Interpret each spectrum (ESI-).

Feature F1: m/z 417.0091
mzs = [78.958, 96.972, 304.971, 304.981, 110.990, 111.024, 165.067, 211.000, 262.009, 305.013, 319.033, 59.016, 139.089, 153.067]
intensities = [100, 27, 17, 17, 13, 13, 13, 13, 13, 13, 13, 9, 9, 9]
annotation = ["O3P-", "", "", "", "", "", "C8H9N2O2-", "", "", "", "C10H12N2O8P- (loss of H3PO4)", "", "", ""]
Identity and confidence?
Best ion formula, uncertain: C10H15N2O12P2-. (p = 0.57). It comes off at 7.7 min.
Chance of each structure for C10H16N2O12P2 [M-H]-: COP(=O)(O)OC1C(COP(=O)(O)O)OC(n2ccc(=O)[nH]c2=O)C1O (0.05) | COP(=O)(O)OP(=O)(O)OCC1OC(n2ccc(=O)[nH]c2=O)C(O)C1O (0.05) | CC1(O)C(O)C(COP(=O)(O)OP(=O)(O)O)OC1n1ccc(=O)[nH]c1=O (0.03) | other (0.87)

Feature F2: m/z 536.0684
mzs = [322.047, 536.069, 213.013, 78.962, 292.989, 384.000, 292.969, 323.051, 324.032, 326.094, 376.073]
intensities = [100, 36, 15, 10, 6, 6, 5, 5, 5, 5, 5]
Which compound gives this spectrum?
Likely formula C14H25N3O15P2 ([M-H]-, ion C14H24N3O15P2-). Likely class: Pyrimidine nucleotides. A better scan would help confirm this. (p = 0.88). It comes off at 7.7 min.
Chance of each structure for C14H25N3O15P2 [M-H]-: Cytidine diphosphate ribitol, N=c1ccn(C2OC(COP(=O)(O)OP(=O)(O)OCC(O)C(O)C(O)CO)C(O)C2O)c(O)n1 (0.22) | other (0.78)

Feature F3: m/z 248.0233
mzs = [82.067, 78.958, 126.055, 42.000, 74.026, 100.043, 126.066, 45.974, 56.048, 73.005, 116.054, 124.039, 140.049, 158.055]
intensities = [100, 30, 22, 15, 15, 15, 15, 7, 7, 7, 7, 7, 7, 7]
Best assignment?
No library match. Tentative formulas, best first: C8H10NO6S- (score 0.60, explains 61%). If right, neutral C8H11NO6S, [M-H]-. If C8H10NO6S-: fragment formulas: 126.055 C6H8NO2-, 116.054 C5H10NS-, 82.067 C5H8N-, 74.026 C2H4NO2-, 42.000 CNO-. It comes off at 7.7 min.

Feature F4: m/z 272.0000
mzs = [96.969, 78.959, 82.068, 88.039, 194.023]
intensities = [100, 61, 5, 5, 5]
annotation = ["H2O4P- (loss of C6H9NO3S)", "O3P- (loss of C6H11NO4S)", "", "", "C5H9NO5P- (loss of CH2O2S)"]
What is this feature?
Likely formula C6H12NO7PS ([M-H]-, ion C6H11NO7PS-). (p = 0.85). It comes off at 7.7 min.

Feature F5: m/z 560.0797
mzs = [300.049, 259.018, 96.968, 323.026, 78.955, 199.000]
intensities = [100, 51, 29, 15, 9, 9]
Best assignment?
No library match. No confident formula. It comes off at 7.7 min.

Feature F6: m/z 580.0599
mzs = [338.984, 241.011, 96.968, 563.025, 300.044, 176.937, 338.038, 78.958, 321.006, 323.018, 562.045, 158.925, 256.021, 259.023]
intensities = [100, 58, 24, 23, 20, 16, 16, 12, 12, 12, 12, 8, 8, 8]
annotation = ["", "", "", "", "", "", "", "O3P-", "", "", "C15H22N3O16P2- (loss of H2O)", "", "", ""]
Annotation?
Best ion formula, uncertain: C15H24N3O17P2-. (p = 0.51). It comes off at 7.7 min.
Chance of each structure for C15H25N3O17P2 [M-H]-: Nc1cn(C2OC(COP(=O)(O)OP(=O)(O)OC3OC(CO)C(O)C(O)C3O)C(O)C2O)c(=O)[nH]c1=O (0.19) | NC(O)C1OC(OP(=O)(O)OP(=O)(O)OCC2OC(n3ccc(=O)[nH]c3=O)C(O)C2O)C(O)C(O)C1O (0.03) | other (0.78)

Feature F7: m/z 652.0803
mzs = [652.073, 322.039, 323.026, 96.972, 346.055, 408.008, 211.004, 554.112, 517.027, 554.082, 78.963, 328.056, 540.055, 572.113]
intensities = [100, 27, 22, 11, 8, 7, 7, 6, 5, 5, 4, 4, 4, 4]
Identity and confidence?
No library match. Tentative formulas, best first: C18H28N3O19P2- (score 0.48, explains 85%). Neutral losses: HPO3 to 572.113. It comes off at 7.7 min.

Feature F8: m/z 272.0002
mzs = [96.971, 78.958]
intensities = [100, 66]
annotation = ["H2O4P- (loss of C6H9NO3S)", "O3P- (loss of C6H11NO4S)"]
Which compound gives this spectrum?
Best ion formula, uncertain: C6H11NO7PS-. (p = 0.56). It comes off at 7.7 min.

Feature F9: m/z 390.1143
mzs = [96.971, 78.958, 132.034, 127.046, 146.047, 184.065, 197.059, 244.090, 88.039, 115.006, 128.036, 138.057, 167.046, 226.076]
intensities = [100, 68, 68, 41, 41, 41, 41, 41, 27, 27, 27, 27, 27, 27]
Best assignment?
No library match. No confident formula. By mass alone: 138.057 C7H8NO2-. It comes off at 7.7 min.

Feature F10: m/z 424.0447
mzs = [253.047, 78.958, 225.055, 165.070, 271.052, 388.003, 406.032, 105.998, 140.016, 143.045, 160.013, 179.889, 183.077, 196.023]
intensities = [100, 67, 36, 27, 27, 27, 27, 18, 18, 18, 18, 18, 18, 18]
annotation = ["C11H10FN2O2S- (loss of C4H2FN5S)", "", "", "", "", "", "", "", "C6H3FNO2-", "", "", "", "", ""]
Identity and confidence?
Tentatively Cdk1/2 Inhibitor III, Nc1nc(Nc2ccc(S(N)(=O)=O)cc2)nn1C(=S)Nc1c(F)cccc1F or a related isomer (C15H13F2N7O2S2, [M-H]-). (p = 0.58). It comes off at 7.7 min.
Chance of each structure for C15H13F2N7O2S2 [M-H]-: Cdk1/2 Inhibitor III, Nc1nc(Nc2ccc(S(N)(=O)=O)cc2)nn1C(=S)Nc1c(F)cccc1F (0.42) | Nc1nc(Nc2ccc(S(N)(=O)=O)cc2)n(C(=S)Nc2c(F)cccc2F)n1 (0.03) | other (0.55)

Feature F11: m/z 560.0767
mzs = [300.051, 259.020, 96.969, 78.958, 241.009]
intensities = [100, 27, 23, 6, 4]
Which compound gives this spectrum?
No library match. Tentative formulas, best first: C16H23N3O17P- (score 0.09, explains 92%). It comes off at 7.7 min.

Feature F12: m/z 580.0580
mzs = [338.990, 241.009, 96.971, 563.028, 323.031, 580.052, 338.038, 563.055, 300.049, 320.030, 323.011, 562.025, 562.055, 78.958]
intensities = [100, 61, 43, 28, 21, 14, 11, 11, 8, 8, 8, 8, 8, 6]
annotation = ["", "", "H2O4P-", "C15H21N2O17P2- (loss of NH3)", "", "C15H24N3O17P2- (precursor)", "", "", "", "", "", "", "", "O3P-"]
Annotation?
Likely formula C15H25N3O17P2 ([M-H]-, ion C15H24N3O17P2-). (p = 0.72). It comes off at 7.7 min.

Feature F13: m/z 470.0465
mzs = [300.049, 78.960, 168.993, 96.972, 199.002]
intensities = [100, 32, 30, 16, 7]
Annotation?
Best ion formula, uncertain: C12H18N5O11P2-. This ion alone may not settle the call. It comes off at 7.7 min.

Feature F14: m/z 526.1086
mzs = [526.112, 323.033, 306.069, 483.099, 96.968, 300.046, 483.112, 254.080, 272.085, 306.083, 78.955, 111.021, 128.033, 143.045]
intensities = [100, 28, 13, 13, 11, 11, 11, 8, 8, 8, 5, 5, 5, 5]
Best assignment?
Best ion formula, uncertain: C18H21N7O10P-. This ion alone may not settle the call. (p = 0.63). It comes off at 7.7 min.

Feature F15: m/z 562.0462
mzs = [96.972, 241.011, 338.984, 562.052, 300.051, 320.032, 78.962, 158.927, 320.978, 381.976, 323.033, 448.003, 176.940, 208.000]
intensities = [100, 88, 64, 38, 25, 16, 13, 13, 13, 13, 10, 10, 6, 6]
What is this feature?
Best ion formula, uncertain: C15H22N3O16P2-. (p = 0.51). It comes off at 7.7 min.

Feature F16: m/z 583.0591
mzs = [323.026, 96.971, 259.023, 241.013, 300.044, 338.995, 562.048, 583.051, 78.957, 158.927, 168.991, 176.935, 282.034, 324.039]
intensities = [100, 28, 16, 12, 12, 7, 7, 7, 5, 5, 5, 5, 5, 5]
annotation = ["", "H2O4P-", "", "", "C15H11NO4P-", "", "", "", "", "", "C3H6O6P-", "", "C15H9NO3P-", "C10H16NO7P2-"]
Identity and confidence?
Best ion formula, uncertain: C15H25N2O18P2-. This ion alone may not settle the call. (p = 0.62). It comes off at 7.7 min.

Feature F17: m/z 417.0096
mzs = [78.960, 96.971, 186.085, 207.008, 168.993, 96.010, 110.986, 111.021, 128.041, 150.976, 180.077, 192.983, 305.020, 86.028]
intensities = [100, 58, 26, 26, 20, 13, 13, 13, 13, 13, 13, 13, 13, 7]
annotation = ["", "H2O4P-", "", "C5H9N2O3P2-", "C2H7N2O3P2-", "C4H2NO2-", "CH4O4P-", "", "", "", "", "", "", ""]
What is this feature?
Likely formula C10H16N2O12P2 ([M-H]-, ion C10H15N2O12P2-). A better scan would help confirm this. (p = 0.88). It comes off at 7.8 min.
Chance of each structure for C10H16N2O12P2 [M-H]-: COP(=O)(O)OP(=O)(O)OCC1OC(n2ccc(=O)[nH]c2=O)C(O)C1O (0.23) | COP(=O)(O)OC1C(COP(=O)(O)O)OC(n2ccc(=O)[nH]c2=O)C1O (0.06) | Cc1cn(C2OC(COP(=O)(O)OP(=O)(O)O)C(O)C2O)c(=O)[nH]c1=O (0.04) | CC1(O)C(O)C(COP(=O)(O)OP(=O)(O)O)OC1n1ccc(=O)[nH]c1=O (0.04) | O=c1ccn(C2OC(COP(=O)(O)OP(=O)(O)O)C(CO)C2O)c(=O)[nH]1 (0.04) | other (0.59)

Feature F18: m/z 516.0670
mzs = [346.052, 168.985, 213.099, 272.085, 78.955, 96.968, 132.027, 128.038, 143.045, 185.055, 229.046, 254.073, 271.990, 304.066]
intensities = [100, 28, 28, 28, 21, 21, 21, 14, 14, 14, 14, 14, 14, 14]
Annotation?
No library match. No confident formula. It comes off at 7.8 min.

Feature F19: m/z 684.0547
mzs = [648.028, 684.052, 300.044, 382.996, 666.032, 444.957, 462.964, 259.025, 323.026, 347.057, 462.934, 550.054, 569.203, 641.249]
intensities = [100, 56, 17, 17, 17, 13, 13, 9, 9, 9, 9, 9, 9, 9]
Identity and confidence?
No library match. Tentative formulas, best first: C22H22NO24- (score 0.21, explains 70%). It comes off at 7.8 min.

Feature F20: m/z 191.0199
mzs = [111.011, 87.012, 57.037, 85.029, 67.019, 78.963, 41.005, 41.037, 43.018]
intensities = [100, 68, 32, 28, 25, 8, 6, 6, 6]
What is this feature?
The ion is C6H7O7-. A better scan would help confirm this. Some main peaks are unassigned, so the spectrum may be mixed. It comes off at 7.8 min.

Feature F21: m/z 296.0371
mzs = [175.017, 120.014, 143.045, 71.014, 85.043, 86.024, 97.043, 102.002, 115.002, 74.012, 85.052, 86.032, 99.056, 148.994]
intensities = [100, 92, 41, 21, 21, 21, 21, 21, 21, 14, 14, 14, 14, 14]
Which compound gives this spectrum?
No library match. No confident formula. By mass alone: 86.024 C3H4NO2-, 71.014 C3H3O2-. It comes off at 7.8 min.

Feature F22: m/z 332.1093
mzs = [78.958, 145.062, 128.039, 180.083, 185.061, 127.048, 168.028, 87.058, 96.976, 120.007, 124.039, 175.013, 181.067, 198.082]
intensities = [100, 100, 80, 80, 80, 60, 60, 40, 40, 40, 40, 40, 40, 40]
annotation = ["", "C5H9N2O3- (loss of C7H9NO5)", "", "", "", "", "", "", "", "", "", "", "", ""]
Annotation?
Best ion formula, uncertain: C12H18N3O8-. (p = 0.57). It comes off at 7.8 min.
Chance of each structure for C12H19N3O8 [M-H]-: Glu-Glu-Gly, NC(CCC(=O)O)C(=O)NC(CCC(=O)O)C(=O)NCC(=O)O (0.15) | Glu-Asp-Ala, CC(NC(=O)C(CC(=O)O)NC(=O)C(N)CCC(=O)O)C(=O)O (0.04) | other (0.81)

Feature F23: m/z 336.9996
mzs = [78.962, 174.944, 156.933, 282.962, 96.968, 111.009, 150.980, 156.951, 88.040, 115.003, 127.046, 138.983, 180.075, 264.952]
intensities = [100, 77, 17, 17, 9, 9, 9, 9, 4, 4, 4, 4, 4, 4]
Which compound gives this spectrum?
Reads as inorganic or metal-containing ion. (p = 0.80). It comes off at 7.8 min.

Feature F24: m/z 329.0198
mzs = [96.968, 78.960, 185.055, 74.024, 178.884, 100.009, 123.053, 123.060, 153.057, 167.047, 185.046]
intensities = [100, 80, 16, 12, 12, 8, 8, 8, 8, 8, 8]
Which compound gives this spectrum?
Likely formula C8H15N2O8PS ([M-H]-, ion C8H14N2O8PS-). Some main peaks are unassigned, so the spectrum may be mixed. It comes off at 7.8 min.

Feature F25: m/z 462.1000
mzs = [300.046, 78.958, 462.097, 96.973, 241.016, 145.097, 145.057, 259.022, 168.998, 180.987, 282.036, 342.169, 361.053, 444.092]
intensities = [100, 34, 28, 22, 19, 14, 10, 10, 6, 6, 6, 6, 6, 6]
annotation = ["", "O3P-", "C14H25NO14P- (precursor)", "", "", "", "", "C6H12O9P-", "C3H5O8-", "", "", "", "C10H18O12P- (loss of C4H7NO2)", "C14H23NO13P- (loss of H2O)"]
What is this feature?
Likely formula C14H26NO14P ([M-H]-, ion C14H25NO14P-). (p = 0.84). It comes off at 7.8 min.
Chance of each structure for C14H26NO14P [M-H]-: 6-(N-acetyl-glucosaminyl-1-phosphono)-mannose, CC(=O)NC1C(OP(=O)(O)OCC2OC(O)C(O)C(O)C2O)OC(CO)C(O)C1O (0.15) | CC(=O)NC1C(OC2C(O)C(O)C(O)C(OP(=O)(O)O)C2O)OC(CO)C(O)C1O (0.04) | CC(=O)NC1C(O)OC(CO)C(OC2OC(CO)C(O)C(O)C2OP(=O)(O)O)C1O (0.03) | beta-Galp6P-(1->4)-GlcpNAc, CC(=O)NC1C(O)OC(CO)C(OC2OC(COP(=O)(O)O)C(O)C(O)C2O)C1O (0.03) | other (0.75)

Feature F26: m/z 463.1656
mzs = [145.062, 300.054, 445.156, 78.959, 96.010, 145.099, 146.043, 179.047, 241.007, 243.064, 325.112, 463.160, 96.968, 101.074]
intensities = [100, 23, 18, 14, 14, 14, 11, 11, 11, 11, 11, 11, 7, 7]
annotation = ["C5H9N2O3-", "C15H10NO6- (loss of C2H17N3O5)", "C17H25N4O10- (loss of H2O)", "", "C4H2NO2-", "C6H13N2O2-", "", "C8H7N2O3-", "", "C9H11N2O6-", "C12H21O10- (loss of C5H6N4O)", "", "", ""]
What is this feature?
Likely formula C17H28N4O11 ([M-H]-, ion C17H27N4O11-). A better scan would help confirm this. (p = 0.81). It comes off at 7.8 min.

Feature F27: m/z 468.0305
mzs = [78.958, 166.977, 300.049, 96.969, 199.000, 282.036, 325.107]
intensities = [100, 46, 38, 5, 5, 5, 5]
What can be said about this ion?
Reads as inorganic or metal-containing ion. (p = 0.80). It comes off at 7.8 min.

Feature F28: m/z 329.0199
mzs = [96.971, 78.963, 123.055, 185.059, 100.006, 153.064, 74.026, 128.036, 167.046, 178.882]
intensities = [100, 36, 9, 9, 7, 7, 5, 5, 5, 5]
annotation = ["H2O4P-", "", "C6H7N2O-", "", "", "", "C2H4NO2-", "C5H6NO3-", "C7H7N2O3- (loss of CH7O5PS)", ""]
Best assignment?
Likely formula C8H15N2O8PS ([M-H]-, ion C8H14N2O8PS-). Likely class: Carboxylic acids and derivatives. (p = 0.86). It comes off at 7.8 min.
Chance of each structure for C8H15N2O8PS [M-H]-: O=C(O)CNC(=O)C(CS)NC(=O)CCOP(=O)(O)O (in silico) (0.16) | other (0.84)

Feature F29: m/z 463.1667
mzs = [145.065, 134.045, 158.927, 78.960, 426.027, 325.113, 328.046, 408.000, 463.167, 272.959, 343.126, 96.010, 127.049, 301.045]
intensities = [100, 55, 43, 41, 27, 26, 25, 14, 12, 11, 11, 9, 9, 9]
annotation = ["C10H9O-", "C4H8NO4-", "", "", "", "", "", "", "C17H27N4O11- (precursor)", "", "", "C4H2NO2-", "", "C14H9N2O6- (loss of C3H18N2O5)"]
What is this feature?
Likely formula C17H28N4O11 ([M-H]-, ion C17H27N4O11-). A better scan would help confirm this. (p = 0.87). It comes off at 7.8 min.

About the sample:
Organism or sample type: Homo sapiens
Mass spectrometer: ABI Sciex 6600 TripleTOF
Run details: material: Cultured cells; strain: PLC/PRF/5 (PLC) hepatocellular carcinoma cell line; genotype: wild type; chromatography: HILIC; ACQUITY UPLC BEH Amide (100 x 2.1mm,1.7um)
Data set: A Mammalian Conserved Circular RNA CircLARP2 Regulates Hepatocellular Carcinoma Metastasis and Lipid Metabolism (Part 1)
